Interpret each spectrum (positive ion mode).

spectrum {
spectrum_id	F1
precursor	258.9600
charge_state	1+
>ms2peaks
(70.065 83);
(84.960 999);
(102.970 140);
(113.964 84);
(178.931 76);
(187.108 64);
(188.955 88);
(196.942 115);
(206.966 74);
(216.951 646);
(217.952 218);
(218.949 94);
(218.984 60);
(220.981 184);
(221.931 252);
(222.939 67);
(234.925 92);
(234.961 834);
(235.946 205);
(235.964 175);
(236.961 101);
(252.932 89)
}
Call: Likely inorganic or metal-containing ion. Estimated probability 0.65. It comes off at 0.4 min.

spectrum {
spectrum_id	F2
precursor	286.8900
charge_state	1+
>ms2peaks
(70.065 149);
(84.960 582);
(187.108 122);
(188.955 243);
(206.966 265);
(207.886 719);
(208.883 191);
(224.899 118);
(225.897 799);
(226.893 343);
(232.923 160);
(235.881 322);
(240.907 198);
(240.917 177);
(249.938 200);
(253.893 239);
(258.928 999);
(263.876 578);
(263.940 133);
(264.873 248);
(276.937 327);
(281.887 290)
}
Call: Likely inorganic or metal-containing ion. Estimated probability 0.65. It comes off at 0.4 min.

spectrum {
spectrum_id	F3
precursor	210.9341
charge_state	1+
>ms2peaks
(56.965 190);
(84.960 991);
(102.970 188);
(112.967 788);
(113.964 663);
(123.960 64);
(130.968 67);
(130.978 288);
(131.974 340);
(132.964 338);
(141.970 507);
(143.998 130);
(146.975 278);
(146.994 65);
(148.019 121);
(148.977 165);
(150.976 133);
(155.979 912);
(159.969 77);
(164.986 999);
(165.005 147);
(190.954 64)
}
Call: Likely inorganic or metal-containing ion. Estimated probability 0.65. It comes off at 0.4 min.

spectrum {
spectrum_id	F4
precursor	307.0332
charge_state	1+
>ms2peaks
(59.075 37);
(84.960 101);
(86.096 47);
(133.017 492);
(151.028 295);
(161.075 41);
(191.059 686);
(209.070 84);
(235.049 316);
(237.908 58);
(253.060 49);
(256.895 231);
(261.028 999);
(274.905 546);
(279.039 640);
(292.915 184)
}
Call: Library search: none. Formula candidates: C10H12ClN2O7+ (46% of fragment height). Mass differences fit CO to 279.039, CH2O2 to 261.028. It comes off at 0.5 min.

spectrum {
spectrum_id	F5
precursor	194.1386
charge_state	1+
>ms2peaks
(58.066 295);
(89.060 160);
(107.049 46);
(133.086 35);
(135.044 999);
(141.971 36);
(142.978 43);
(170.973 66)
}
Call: Best ion formula, uncertain: C8H20NO4+. Another ion of the same compound would help confirm this. It comes off at 0.8 min.

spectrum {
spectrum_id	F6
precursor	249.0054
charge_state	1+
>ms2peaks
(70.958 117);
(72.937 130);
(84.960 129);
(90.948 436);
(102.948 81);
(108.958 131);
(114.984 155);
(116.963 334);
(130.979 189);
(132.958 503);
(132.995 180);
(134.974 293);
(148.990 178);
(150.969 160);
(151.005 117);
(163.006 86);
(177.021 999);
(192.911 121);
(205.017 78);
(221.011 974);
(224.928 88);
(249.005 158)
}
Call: Likely inorganic or metal-containing ion. Estimated probability 0.65. It comes off at 0.8 min.

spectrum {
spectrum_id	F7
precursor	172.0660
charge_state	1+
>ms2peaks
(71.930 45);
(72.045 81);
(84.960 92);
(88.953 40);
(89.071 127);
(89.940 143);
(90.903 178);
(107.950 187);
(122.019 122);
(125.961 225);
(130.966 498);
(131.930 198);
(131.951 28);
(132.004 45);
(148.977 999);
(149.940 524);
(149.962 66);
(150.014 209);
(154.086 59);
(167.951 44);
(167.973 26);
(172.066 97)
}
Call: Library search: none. No formula scored well. It comes off at 0.9 min.

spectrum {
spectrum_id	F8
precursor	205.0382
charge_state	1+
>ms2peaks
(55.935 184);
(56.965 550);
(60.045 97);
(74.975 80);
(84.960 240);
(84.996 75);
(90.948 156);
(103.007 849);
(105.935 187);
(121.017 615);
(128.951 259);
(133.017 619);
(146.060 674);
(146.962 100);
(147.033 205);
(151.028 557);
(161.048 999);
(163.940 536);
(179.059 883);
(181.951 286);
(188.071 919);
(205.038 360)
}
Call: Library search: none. No formula scored well. Mass differences fit CO2 to 161.048. Small ions: 60.045 C2H6NO+. It comes off at 0.9 min.

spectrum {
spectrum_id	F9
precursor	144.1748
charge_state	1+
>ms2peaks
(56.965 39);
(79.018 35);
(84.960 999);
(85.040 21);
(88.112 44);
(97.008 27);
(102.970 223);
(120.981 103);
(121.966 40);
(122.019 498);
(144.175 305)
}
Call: Best ion formula, uncertain: C9H22N+. The call may need more than this one scan. Some main peaks are unassigned, so the spectrum may be mixed. It comes off at 1.7 min.

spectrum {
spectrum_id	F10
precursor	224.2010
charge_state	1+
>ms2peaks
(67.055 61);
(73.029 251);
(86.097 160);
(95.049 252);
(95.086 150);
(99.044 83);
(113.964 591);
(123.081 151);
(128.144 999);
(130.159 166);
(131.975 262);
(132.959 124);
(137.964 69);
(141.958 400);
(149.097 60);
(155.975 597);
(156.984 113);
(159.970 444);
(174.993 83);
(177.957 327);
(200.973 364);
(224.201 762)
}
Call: Likely formula C14H25NO ([M+H]+, ion C14H26NO+). Some main peaks are unassigned, so the spectrum may be mixed. It comes off at 1.8 min.

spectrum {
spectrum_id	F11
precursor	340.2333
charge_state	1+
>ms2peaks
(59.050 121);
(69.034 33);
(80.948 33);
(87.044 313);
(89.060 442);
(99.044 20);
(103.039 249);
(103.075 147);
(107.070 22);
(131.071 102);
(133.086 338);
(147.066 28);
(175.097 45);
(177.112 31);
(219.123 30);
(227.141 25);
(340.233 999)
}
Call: Best ion formula, uncertain: C15H34NO7+. Another ion of the same compound would help confirm this. Estimated probability 0.59. It comes off at 1.9 min.
Fragment ions: 340.233 C15H34NO7+ precursor | 177.112 C8H17O4+ loss of C7H17NO3 | 175.097 C8H15O4+ loss of C7H19NO3 | 147.066 C6H11O4+ loss of C9H23NO3 | 133.086 C6H13O3+ | 131.071 C6H11O3+ | 107.070 C4H11O3+ | 103.075 C5H11O2+ | 103.039 C4H7O3+ | 99.044 C5H7O2+ | 89.060 C4H9O2+ | 87.044 C4H7O2+ | 69.034 C4H5O+ | 59.050 C3H7O+

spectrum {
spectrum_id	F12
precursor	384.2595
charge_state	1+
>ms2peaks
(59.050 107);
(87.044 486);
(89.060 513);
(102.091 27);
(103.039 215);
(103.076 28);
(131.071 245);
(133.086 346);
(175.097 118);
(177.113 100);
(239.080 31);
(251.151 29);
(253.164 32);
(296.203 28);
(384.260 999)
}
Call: Likely formula C17H34O8 ([M+NH4]+, ion C17H38NO8+). Class: Organooxygen compounds. Estimated probability 0.87. It comes off at 2.0 min.
Ranked candidates for C17H34O8 [M+NH4]+: C=C(C)OCCOCCOCCOCCOCCOCCOCCO: 0.20 | CC1(C)OCCOCCOCCOCCOCCOCCOCCO1 (in silico): 0.15 | other: 0.65
Fragment ions: 384.260 C17H38NO8+ precursor | 177.113 C8H17O4+ | 175.097 C8H15O4+ | 133.086 C6H13O3+ | 131.071 C6H11O3+ | 103.076 C5H11O2+ | 103.039 C4H7O3+ | 89.060 C4H9O2+ | 87.044 C4H7O2+ | 59.050 C3H7O+

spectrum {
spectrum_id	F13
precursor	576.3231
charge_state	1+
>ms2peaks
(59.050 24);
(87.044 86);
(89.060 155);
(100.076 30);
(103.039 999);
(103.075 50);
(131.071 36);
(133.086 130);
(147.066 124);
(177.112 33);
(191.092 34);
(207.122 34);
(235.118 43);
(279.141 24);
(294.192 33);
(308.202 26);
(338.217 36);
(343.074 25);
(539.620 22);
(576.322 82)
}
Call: Likely formula C24H46O14 ([M+NH4]+, ion C24H50NO14+). Class: Carboxylic acids and derivatives. Estimated probability 0.83. It comes off at 2.1 min.
Ranked candidates for C24H46O14 [M+NH4]+: COC(=O)CCOCCOCCOCCOCCOCCOCCOCCOCCOCCOCC(=O)O: 0.27 | O=CCOCCOCCOCCOCCOCCOCCOCCOCCOCCOCCOCC(=O)O: 0.14 | CC(=O)OCCOCCOCCOCCOCCOCCOCCOCCOCCOCCOCC(=O)O: 0.14 | COC(=O)COCCOCCOCCOCCOCCOCCOCCOCCOCCOCC(=O)OC: 0.04 | other: 0.41
Fragment ions: 576.322 C24H50NO14+ precursor | 235.118 C10H19O6+ | 147.066 C6H11O4+ | 133.086 C6H13O3+ | 103.075 C5H11O2+ | 103.039 C4H7O3+ | 89.060 C4H9O2+ | 87.044 C4H7O2+

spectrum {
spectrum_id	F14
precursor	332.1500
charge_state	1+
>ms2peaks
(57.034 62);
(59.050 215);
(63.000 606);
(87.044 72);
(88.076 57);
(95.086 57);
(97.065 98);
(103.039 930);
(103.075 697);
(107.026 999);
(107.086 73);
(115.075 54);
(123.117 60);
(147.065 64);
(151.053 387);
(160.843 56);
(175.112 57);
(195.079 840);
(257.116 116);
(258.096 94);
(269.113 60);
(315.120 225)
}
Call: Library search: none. No formula scored well. Small ions: 147.065 C6H11O4+, 123.117 C9H15+, 115.075 C6H11O2+, 107.086 C8H11+, 103.075 C5H11O2+, 103.039 C4H7O3+, 97.065 C6H9O+, 95.086 C7H11+, 88.076 C4H10NO+, 87.044 C4H7O2+, 59.050 C3H7O+, 57.034 C3H5O+. It comes off at 2.2 min.

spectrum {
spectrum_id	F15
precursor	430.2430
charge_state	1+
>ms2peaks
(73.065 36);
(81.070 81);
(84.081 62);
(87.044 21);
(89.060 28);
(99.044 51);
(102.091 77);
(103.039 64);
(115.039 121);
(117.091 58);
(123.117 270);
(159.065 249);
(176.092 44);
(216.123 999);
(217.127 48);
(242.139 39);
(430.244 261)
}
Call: [M+H]+ of C21H35NO8, probably COC(=O)CCC(=O)OCCN1C(C)(C)CC(OC(=O)CCC(=O)OC)CC1(C)C. Class: Carboxylic acids and derivatives. Estimated probability 0.77. It comes off at 2.3 min.
Ranked candidates for C21H35NO8 [M+H]+: COC(=O)CCC(=O)OCCN1C(C)(C)CC(OC(=O)CCC(=O)OC)CC1(C)C: 0.77 | other: 0.23
Fragment ions: 430.244 C21H36NO8+ precursor | 216.123 C10H18NO4+ | 176.092 C7H14NO4+ | 159.065 C7H11O4+ | 123.117 C9H15+ | 117.091 C6H13O2+ | 115.039 C5H7O3+ | 103.039 C4H7O3+ | 102.091 C5H12NO+ | 99.044 C5H7O2+ | 84.081 C5H10N+ tetrahydropyridinium (piperidine type) | 81.070 C6H9+

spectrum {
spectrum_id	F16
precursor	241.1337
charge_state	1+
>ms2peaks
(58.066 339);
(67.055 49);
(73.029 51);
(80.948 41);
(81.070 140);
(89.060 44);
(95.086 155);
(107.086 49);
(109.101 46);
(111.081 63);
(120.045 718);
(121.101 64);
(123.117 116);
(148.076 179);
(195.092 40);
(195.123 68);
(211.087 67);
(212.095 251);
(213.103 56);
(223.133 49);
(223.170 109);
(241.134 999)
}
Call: Likely formula C15H16N2O ([M+H]+, ion C15H17N2O+). Class: Benzene and substituted derivatives. Estimated probability 0.85. It comes off at 2.9 min.
Fragment ions: 241.134 C15H17N2O+ precursor | 213.103 C13H13N2O+ loss of C2H4 | 212.095 C13H12N2O+• | 211.087 C13H11N2O+ loss of C2H6 | 195.092 C13H11N2+ loss of C2H6O | 148.076 C9H10NO+ loss of C6H7N | 121.101 C9H13+ loss of C6H4N2O | 120.045 C7H6NO+ loss of C8H11N | 111.081 C7H11O+ loss of C8H6N2 | 109.101 C8H13+ loss of C7H4N2O | 107.086 C8H11+ loss of C7H6N2O | 95.086 C7H11+ loss of C8H6N2O | 81.070 C6H9+ loss of C9H8N2O | 67.055 C5H7+ loss of C10H10N2O | 58.066 C3H8N+ loss of C12H9NO

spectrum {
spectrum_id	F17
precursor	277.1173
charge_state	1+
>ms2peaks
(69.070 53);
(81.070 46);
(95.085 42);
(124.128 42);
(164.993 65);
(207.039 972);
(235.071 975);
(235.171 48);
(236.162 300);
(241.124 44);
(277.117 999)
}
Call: Best ion formula, uncertain: C15H18FN2S+. Estimated probability 0.51. It comes off at 3.0 min.
Fragment ions: 277.117 C15H18FN2S+ precursor | 235.071 C12H12FN2S+ loss of C3H6 | 207.039 C10H8FN2S+ loss of C5H10 | 95.085 C7H11+ loss of C8H7FN2S | 81.070 C6H9+ loss of C9H9FN2S | 69.070 C5H9+

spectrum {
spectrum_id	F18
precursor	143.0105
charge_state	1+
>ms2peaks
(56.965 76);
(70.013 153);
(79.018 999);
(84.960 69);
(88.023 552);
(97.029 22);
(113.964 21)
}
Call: Best ion formula, uncertain: C7H4NaO2+. Another ion of the same compound would help confirm this. Estimated probability 0.58. It comes off at 3.0 min.
Fragment ions: 79.018 C5H3O+ loss of C2HNaO

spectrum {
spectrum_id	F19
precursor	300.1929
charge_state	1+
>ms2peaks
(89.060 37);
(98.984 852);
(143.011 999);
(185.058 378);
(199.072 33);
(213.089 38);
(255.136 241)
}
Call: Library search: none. Formula candidates: C12H31NO5P+ (93% of fragment height). Mass differences fit C2H7N to 255.136. It comes off at 3.0 min.

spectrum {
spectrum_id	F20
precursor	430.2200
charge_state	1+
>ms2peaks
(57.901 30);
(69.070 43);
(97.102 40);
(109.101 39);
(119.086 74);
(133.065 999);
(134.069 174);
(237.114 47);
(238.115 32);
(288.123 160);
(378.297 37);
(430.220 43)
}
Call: Best ion formula, uncertain: C22H33NNaO6+. Another ion of the same compound would help confirm this. Estimated probability 0.86. It comes off at 3.3 min.
Fragment ions: 430.220 C22H33NNaO6+ precursor | 288.123 C16H18NO4+ loss of C6H15NaO2 | 133.065 C9H9O+ | 119.086 C9H11+ | 97.102 C7H13+ | 69.070 C5H9+

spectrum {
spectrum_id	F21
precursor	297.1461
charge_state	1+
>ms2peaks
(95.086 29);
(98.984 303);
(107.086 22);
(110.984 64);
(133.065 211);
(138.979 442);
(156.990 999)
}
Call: Best ion formula, uncertain: C17H22NaO3+. Another ion of the same compound would help confirm this. Estimated probability 0.85. It comes off at 3.6 min.
Fragment ions: 133.065 C9H9O+ loss of C8H13NaO2

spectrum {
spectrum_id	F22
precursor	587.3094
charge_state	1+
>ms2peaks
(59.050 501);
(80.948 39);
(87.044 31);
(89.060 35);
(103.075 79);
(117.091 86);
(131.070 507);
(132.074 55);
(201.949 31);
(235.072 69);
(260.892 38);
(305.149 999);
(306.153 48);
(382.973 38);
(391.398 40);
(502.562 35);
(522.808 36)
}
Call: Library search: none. Formula candidates: C31H49NaO7P+ (71% of fragment height). Small ions: 131.070 C6H11O3+, 117.091 C6H13O2+, 103.075 C5H11O2+, 59.050 C3H7O+. It comes off at 3.6 min.

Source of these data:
Source given for the study: environmental samples
Mass spectrometer: Q Exactive
Preparation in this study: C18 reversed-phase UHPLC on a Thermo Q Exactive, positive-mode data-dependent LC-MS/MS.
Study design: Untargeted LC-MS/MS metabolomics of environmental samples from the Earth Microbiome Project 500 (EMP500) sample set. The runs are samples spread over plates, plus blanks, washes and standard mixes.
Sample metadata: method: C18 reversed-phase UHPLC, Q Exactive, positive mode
Title: EMP 500 Metabolomics
Tags: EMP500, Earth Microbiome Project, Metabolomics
